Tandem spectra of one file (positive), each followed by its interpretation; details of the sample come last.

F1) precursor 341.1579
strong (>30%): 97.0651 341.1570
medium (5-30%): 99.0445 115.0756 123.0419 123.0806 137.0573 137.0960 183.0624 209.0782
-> Likely formula C15H26O7 ([M+Na]+, ion C15H26NaO7+). Retention time: 6.5 min.
Annotated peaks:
  97.0651 = C6H9O+
  99.0445 = C5H7O2+
  115.0756 = C6H11O2+
  123.0419 = C5H8NaO2+
  137.0573 = C6H10NaO2+
  183.0624 = C7H12NaO4+ (loss of C8H14O3)
  209.0782 = C9H14NaO4+ (loss of C6H12O3)
  341.1570 = precursor

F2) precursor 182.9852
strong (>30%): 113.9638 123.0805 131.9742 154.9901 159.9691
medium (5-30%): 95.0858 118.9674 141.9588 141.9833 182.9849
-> Reads as inorganic or metal-containing ion. Retention time: 6.4 min.

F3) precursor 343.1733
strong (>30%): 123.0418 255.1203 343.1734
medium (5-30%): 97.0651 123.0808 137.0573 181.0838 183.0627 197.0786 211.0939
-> Ion formula probably C15H28NaO7+. Retention time: 6.0 min.
Annotated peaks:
  97.0651 = C6H9O+
  123.0418 = C5H8NaO2+
  137.0573 = C6H10NaO2+
  181.0838 = C8H14NaO3+ (loss of C7H14O4)
  183.0627 = C7H12NaO4+ (loss of C8H16O3)
  197.0786 = C8H14NaO4+ (loss of C7H14O3)
  211.0939 = C9H16NaO4+ (loss of C6H12O3)
  255.1203 = C11H20NaO5+ (loss of C4H8O2)
  343.1734 = precursor

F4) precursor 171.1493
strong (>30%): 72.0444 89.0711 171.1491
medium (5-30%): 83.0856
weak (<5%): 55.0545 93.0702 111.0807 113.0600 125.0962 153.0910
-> Likely formula C9H18N2O ([M+H]+, ion C9H19N2O+). Retention time: 5.7 min.
Annotated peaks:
  55.0545 = C4H7+ (loss of C5H12N2O)
  72.0444 = C3H6NO+ (loss of C6H13N)
  83.0856 = C6H11+ (loss of C3H8N2O)
  89.0711 = C3H9N2O+ (loss of C6H10)
  111.0807 = C7H11O+ (loss of C2H8N2)
  171.1491 = precursor
Possible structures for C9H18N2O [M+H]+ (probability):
  3-Cyclohexyl-1,1-dimethylurea, CN(C)C(=O)NC1CCCCC1 28%
  something else 72%

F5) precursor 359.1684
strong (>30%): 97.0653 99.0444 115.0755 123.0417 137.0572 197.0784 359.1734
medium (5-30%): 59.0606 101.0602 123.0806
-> Fragments with one fitting formula: 115.0755 C6H11O2+, 101.0602 C5H9O2+, 99.0444 C5H7O2+, 97.0653 C6H9O+, 59.0606 C2H7N2+. Candidate ion formulas, none certain: C15H28NaO8+, score 0.16. Retention time: 6.1 min.

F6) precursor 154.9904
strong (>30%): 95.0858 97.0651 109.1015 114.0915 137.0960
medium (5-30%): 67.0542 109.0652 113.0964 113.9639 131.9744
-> No annotation. Retention time: 6.1 min.

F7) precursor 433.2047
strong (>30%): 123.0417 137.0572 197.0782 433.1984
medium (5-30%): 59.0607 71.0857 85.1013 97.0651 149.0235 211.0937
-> Fragments with one fitting formula: 97.0651 C6H9O+, 85.1013 C6H13+, 71.0857 C5H11+, 59.0607 C2H7N2+. Retention time: 6.1 min.

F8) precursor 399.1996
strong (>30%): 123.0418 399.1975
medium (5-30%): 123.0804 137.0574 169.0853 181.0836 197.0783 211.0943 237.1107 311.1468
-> Likely formula C18H32O8 ([M+Na]+, ion C18H32NaO8+). Retention time: 6.1 min.
Annotated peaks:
  123.0418 = C5H8NaO2+
  137.0574 = C6H10NaO2+
  169.0853 = C9H13O3+
  181.0836 = C8H14NaO3+
  197.0783 = C8H14NaO4+
  211.0943 = C9H16NaO4+ (loss of C9H16O4)
  237.1107 = C11H18NaO4+ (loss of C7H14O4)
  311.1468 = C14H24NaO6+ (loss of C4H8O2)
  399.1975 = precursor

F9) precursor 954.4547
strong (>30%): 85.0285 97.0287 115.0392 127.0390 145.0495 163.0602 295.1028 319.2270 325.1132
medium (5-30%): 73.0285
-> Tentatively C=C1CC23CCC4C(C)(C(=O)OC5OC(CO)C(O)C(O)C5O)CCCC4(C)C2CCC1(OC1OC(CO)C(O)C(OC2OCC(O)C(O)C2O)C1OC1OC(CO)C(O)C(O)C1O)C3 or a related isomer (C43H68O22, [M+NH4]+). Class: Prenol lipids. Retention time: 6.0 min.
Annotated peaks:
  73.0285 = C3H5O2+
  85.0285 = C4H5O2+
  97.0287 = C5H5O2+
  115.0392 = C5H7O3+
  127.0390 = C6H7O3+
  145.0495 = C6H9O4+
  163.0602 = C6H11O5+
  295.1028 = C11H19O9+
  319.2270 = C20H31O3+
  325.1132 = C12H21O10+

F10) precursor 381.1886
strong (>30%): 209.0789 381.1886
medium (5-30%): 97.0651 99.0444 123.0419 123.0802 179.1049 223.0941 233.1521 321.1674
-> Likely formula C18H30O7 ([M+Na]+, ion C18H30NaO7+). Retention time: 5.8 min.
Annotated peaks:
  97.0651 = C6H9O+
  99.0444 = C5H7O2+
  123.0419 = C5H8NaO2+
  179.1049 = C9H16NaO2+
  209.0789 = C9H14NaO4+ (loss of C9H16O3)
  223.0941 = C10H16NaO4+ (loss of C8H14O3)
  233.1521 = C13H22NaO2+ (loss of C5H8O5)
  321.1674 = C16H26NaO5+ (loss of C2H4O2)
  381.1886 = precursor

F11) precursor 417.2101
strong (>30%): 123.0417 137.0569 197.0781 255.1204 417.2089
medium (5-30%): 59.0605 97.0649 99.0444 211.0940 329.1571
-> Fragments with one fitting formula: 99.0444 C5H7O2+, 97.0649 C6H9O+, 59.0605 C2H7N2+. Candidate ion formulas, none certain: C18H34NaO9+, score 0.24. Retention time: 6.4 min.

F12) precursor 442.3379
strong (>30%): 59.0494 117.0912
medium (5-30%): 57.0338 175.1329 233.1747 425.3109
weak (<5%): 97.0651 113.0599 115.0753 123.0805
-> [M+NH4]+ of C21H44O8, probably PPG (7), CC(O)COC(C)COC(C)COC(C)COC(C)COC(C)COC(C)CO. Retention time: 6.5 min.
Annotated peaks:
  57.0338 = C3H5O+
  59.0494 = C3H7O+
  117.0912 = C6H13O2+
  175.1329 = C9H19O3+
  233.1747 = C12H25O4+
  425.3109 = C21H45O8+ (loss of NH3)
Possible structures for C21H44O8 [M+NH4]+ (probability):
  PPG (7), CC(O)COC(C)COC(C)COC(C)COC(C)COC(C)COC(C)CO 85%
  CC(O)COCC(C)OCC(C)OCC(C)OCC(C)OCC(C)OCC(C)O 3%
  something else 12%

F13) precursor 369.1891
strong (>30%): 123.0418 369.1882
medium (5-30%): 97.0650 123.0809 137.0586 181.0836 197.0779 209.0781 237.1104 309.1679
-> Likely formula C17H30O7 ([M+Na]+, ion C17H30NaO7+). A better scan would help confirm this. Retention time: 6.1 min.
Annotated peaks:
  97.0650 = C6H9O+
  123.0418 = C5H8NaO2+
  181.0836 = C8H14NaO3+ (loss of C9H16O4)
  197.0779 = C8H14NaO4+ (loss of C9H16O3)
  209.0781 = C9H14NaO4+ (loss of C8H16O3)
  237.1104 = C11H18NaO4+ (loss of C6H12O3)
  309.1679 = C15H26NaO5+ (loss of C2H4O2)
  369.1882 = precursor

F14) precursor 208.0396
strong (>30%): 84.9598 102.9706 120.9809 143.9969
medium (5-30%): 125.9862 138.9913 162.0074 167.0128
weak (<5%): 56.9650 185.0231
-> Likely calcium adduct ion: CaC7H10N3O2+. Retention time: 6.2 min.

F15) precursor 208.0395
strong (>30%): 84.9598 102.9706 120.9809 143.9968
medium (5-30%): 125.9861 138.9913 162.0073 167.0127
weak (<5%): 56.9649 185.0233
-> Likely calcium adduct ion: CaC7H10N3O2+. Retention time: 5.6 min.

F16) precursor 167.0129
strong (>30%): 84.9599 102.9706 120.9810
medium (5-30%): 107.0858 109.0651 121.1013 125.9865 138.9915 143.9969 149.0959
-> Reads as inorganic or metal-containing ion. Retention time: 5.9 min.

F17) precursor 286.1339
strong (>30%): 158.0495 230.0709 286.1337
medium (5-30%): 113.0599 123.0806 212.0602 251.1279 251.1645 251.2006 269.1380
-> Neutral losses: C4H8 to 230.0709. Retention time: 5.9 min.

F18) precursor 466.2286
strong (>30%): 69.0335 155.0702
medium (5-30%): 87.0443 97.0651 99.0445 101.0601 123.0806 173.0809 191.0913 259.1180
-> Tentatively CC(O)CC(=O)OC(C)CC(=O)OC(C)CC(=O)OC(C)CC(=O)OC(C)CC(=O)O (C20H32O11, [M+NH4]+). Retention time: 6.3 min.
Annotated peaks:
  69.0335 = C4H5O+
  87.0443 = C4H7O2+
  97.0651 = C6H9O+
  99.0445 = C5H7O2+
  101.0601 = C5H9O2+
  155.0702 = C8H11O3+
  173.0809 = C8H13O4+
  191.0913 = C8H15O5+
  259.1180 = C12H19O6+
Possible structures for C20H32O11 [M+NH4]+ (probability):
  CC(O)CC(=O)OC(C)CC(=O)OC(C)CC(=O)OC(C)CC(=O)OC(C)CC(=O)O 65%
  something else 35%

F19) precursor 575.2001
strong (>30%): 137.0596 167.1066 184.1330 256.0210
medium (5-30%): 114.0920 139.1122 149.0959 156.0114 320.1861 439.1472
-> Fragments with one fitting formula: 139.1122 C9H15O+, 114.0920 C6H12NO+. Retention time: 5.9 min.

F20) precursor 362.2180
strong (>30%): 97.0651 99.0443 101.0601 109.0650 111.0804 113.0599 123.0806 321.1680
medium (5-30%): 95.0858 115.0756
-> Likely formula C17H28O7 ([M+NH4]+, ion C17H32NO7+). Retention time: 6.4 min.
Annotated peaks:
  95.0858 = C7H11+
  97.0651 = C6H9O+
  99.0443 = C5H7O2+
  101.0601 = C5H9O2+
  109.0650 = C7H9O+
  111.0804 = C7H11O+
  113.0599 = C6H9O2+
  115.0756 = C6H11O2+

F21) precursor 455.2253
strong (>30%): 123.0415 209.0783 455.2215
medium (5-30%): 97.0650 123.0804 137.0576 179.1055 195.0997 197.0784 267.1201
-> Fragments with one fitting formula: 97.0650 C6H9O+. Retention time: 5.8 min.

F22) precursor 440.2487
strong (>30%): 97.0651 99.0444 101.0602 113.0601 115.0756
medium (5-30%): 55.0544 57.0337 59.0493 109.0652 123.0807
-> Candidate ion formulas, none certain: C19H38NO10+, score 0.60. If right, neutral C19H34O10, [M+NH4]+. If C19H38NO10+: assigned ions: 115.0756 C6H11O2+, 113.0601 C6H9O2+, 109.0652 C7H9O+, 101.0602 C5H9O2+, 99.0444 C5H7O2+, 97.0651 C6H9O+, 59.0493 C3H7O+, 57.0337 C3H5O+, 55.0544 C4H7+. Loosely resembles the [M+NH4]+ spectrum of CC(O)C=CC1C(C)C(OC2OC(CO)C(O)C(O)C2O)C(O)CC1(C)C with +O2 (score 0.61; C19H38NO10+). Retention time: 5.8 min.

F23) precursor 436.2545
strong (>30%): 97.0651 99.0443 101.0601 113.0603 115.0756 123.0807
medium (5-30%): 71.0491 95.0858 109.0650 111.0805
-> Likely formula C20H34O9 ([M+NH4]+, ion C20H38NO9+). Retention time: 6.3 min.
Annotated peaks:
  71.0491 = C4H7O+
  95.0858 = C7H11+
  97.0651 = C6H9O+
  99.0443 = C5H7O2+
  101.0601 = C5H9O2+
  109.0650 = C7H9O+
  111.0805 = C7H11O+
  113.0603 = C6H9O2+
  115.0756 = C6H11O2+

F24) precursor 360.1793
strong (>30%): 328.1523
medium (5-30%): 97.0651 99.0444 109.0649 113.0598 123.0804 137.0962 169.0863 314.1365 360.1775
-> Neutral losses: CH4O to 328.1523, C2H6O to 314.1365. Fragments with one fitting formula: 113.0598 C6H9O2+, 109.0649 C7H9O+, 99.0444 C5H7O2+, 97.0651 C6H9O+. Retention time: 5.7 min.

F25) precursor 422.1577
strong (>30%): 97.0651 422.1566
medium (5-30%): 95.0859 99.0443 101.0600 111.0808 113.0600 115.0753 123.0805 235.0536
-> Likely formula C22H25NO6 ([M+Na]+, ion C22H25NNaO6+). This ion alone may not settle the call. Retention time: 5.7 min.
Annotated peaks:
  95.0859 = C7H11+
  97.0651 = C6H9O+
  99.0443 = C5H7O2+
  101.0600 = C5H9O2+
  111.0808 = C7H11O+
  113.0600 = C6H9O2+
  115.0753 = C6H11O2+
  422.1566 = precursor

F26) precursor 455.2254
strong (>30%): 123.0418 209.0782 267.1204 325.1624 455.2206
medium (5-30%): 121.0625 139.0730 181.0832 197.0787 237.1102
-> Candidate ion formulas, none certain: C21H36NaO9+, score 0.28. Retention time: 6.4 min.

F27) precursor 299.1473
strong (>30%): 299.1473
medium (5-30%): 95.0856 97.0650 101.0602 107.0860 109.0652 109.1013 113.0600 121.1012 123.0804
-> Ion formula probably C13H24NaO6+. This ion alone may not settle the call. Retention time: 5.7 min.
Annotated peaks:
  95.0856 = C7H11+
  97.0650 = C6H9O+
  101.0602 = C5H9O2+ (loss of C8H15NaO4)
  107.0860 = C8H11+ (loss of C5H13NaO6)
  109.0652 = C7H9O+ (loss of C6H15NaO5)
  109.1013 = C8H13+ (loss of C5H11NaO6)
  113.0600 = C6H9O2+ (loss of C7H15NaO4)
  299.1473 = precursor

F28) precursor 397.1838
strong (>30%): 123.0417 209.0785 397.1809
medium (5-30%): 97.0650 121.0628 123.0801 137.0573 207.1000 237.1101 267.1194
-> Fragments with one fitting formula: 97.0650 C6H9O+. Retention time: 5.7 min.

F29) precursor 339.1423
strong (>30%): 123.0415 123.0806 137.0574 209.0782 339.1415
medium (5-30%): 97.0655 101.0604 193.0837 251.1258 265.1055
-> Likely formula C15H24O7 ([M+Na]+, ion C15H24NaO7+). Retention time: 5.7 min.
Annotated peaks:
  97.0655 = C6H9O+
  101.0604 = C5H9O2+
  123.0415 = C5H8NaO2+
  137.0574 = C6H10NaO2+
  193.0837 = C9H14NaO3+ (loss of C6H10O4)
  209.0782 = C9H14NaO4+ (loss of C6H10O3)
  251.1258 = C12H20NaO4+ (loss of C3H4O3)
  265.1055 = C12H18NaO5+ (loss of C3H6O2)
  339.1415 = precursor

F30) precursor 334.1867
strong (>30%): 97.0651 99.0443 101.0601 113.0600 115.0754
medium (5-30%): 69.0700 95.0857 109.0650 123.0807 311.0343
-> Likely formula C15H24O7 ([M+NH4]+, ion C15H28NO7+). Retention time: 6.4 min.
Annotated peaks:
  69.0700 = C5H9+
  95.0857 = C7H11+
  97.0651 = C6H9O+
  99.0443 = C5H7O2+
  101.0601 = C5H9O2+
  109.0650 = C7H9O+
  113.0600 = C6H9O2+
  115.0754 = C6H11O2+
Possible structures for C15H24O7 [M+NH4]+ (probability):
  CC1(C)OCC(C2OC(C)(C)OC2C2OC(C)(C)OC2=O)O1 11%
  something else 89%

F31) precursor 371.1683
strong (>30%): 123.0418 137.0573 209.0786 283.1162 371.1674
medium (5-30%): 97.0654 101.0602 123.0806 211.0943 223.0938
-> Likely formula C16H28O8 ([M+Na]+, ion C16H28NaO8+). Retention time: 5.8 min.
Annotated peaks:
  97.0654 = C6H9O+
  101.0602 = C5H9O2+
  123.0418 = C5H8NaO2+
  137.0573 = C6H10NaO2+
  209.0786 = C9H14NaO4+ (loss of C7H14O4)
  211.0943 = C9H16NaO4+ (loss of C7H12O4)
  223.0938 = C10H16NaO4+ (loss of C6H12O4)
  283.1162 = C12H20NaO6+ (loss of C4H8O2)
  371.1674 = precursor

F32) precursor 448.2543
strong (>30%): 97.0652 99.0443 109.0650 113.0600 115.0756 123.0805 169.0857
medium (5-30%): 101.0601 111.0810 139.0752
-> Ion formula probably C21H38NO9+. The call may need more than this one scan. Retention time: 6.3 min.
Annotated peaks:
  97.0652 = C6H9O+
  99.0443 = C5H7O2+
  101.0601 = C5H9O2+
  109.0650 = C7H9O+
  111.0810 = C7H11O+
  113.0600 = C6H9O2+
  115.0756 = C6H11O2+
  139.0752 = C8H11O2+
  169.0857 = C9H13O3+

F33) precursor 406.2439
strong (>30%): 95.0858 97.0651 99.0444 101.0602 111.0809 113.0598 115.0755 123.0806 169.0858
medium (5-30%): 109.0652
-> Likely formula C19H32O8 ([M+NH4]+, ion C19H36NO8+). Retention time: 6.0 min.
Annotated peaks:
  95.0858 = C7H11+
  97.0651 = C6H9O+
  99.0444 = C5H7O2+
  101.0602 = C5H9O2+
  109.0652 = C7H9O+
  111.0809 = C7H11O+
  113.0598 = C6H9O2+
  115.0755 = C6H11O2+
  169.0858 = C9H13O3+

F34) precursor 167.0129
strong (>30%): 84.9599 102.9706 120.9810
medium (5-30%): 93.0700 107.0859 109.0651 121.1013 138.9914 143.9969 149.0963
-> Reads as inorganic or metal-containing ion. A better scan would help confirm this. Retention time: 6.5 min.

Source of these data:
Instrument: Q Exactive
Sample metadata: run type: blank; method: positive mode, Q Exactive, MS2 DDA
Dataset: DOM LCMS Interlab Ring Trial - Lab 2
MassIVE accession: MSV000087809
